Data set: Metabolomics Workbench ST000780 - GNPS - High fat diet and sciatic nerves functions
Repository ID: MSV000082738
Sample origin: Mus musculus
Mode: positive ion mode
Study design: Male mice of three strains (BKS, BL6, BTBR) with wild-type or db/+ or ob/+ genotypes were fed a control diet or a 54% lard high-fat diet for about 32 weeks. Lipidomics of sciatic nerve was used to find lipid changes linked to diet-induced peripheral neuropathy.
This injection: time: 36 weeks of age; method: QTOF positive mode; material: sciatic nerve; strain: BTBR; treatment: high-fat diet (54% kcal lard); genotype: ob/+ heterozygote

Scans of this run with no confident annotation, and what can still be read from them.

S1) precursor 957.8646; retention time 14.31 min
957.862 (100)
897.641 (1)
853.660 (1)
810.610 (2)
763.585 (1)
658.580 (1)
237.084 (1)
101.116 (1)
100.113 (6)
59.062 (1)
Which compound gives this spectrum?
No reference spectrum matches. No formula scored well. By mass alone: 100.113 C6H14N+.

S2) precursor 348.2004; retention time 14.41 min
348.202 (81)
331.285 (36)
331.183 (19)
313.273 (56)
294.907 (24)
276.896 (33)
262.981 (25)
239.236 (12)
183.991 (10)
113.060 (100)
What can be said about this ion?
Tentatively Tetraethylene glycol dimethacrylate, C=C(C)C(=O)OCCOCCOCCOCCOC(=O)C(=C)C or a related isomer (C16H26O7, [M+NH4]+).

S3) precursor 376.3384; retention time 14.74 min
376.343 (12) (C21H46NO4+ (precursor))
359.316 (57) (C21H43O4+ (loss of NH3))
341.305 (100) (C21H41O3+ (loss of H2O + NH3))
341.270 (14)
315.995 (24)
285.279 (4) (C18H37O2+ (loss of C3H9NO2))
274.976 (4)
267.268 (21) (C18H35O+ (loss of C3H11NO3))
256.964 (49)
95.087 (4)
Best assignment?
Tentatively the lipid MG 18:0 (C21H42O4, [M+NH4]+). Estimated probability 0.63.

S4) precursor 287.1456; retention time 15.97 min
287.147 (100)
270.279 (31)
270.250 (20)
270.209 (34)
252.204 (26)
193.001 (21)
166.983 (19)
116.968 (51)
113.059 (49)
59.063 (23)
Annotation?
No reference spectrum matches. No formula scored well.

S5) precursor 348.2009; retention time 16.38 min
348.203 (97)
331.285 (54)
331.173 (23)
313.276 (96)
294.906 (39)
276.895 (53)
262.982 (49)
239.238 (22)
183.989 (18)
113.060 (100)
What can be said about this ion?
Tentatively Tetraethylene glycol dimethacrylate, C=C(C)C(=O)OCCOCCOCCOCCOC(=O)C(=C)C or a related isomer (C16H26O7, [M+NH4]+). Some main peaks are unassigned, so the spectrum may be mixed.

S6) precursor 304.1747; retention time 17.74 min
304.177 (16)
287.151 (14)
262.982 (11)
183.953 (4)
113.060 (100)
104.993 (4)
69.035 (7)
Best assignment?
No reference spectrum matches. Candidate ion formulas, none certain: C14H26NO6+ (score 0.62, explains 47%). Assuming C14H26NO6+: peaks explained: 287.151 C14H23O6+, 113.060 C6H9O2+. Losses from the precursor: NH3 to 287.151.

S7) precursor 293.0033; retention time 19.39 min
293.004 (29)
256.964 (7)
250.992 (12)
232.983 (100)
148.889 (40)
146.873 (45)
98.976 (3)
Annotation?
Likely inorganic or metal-containing ion. Estimated probability 0.80.
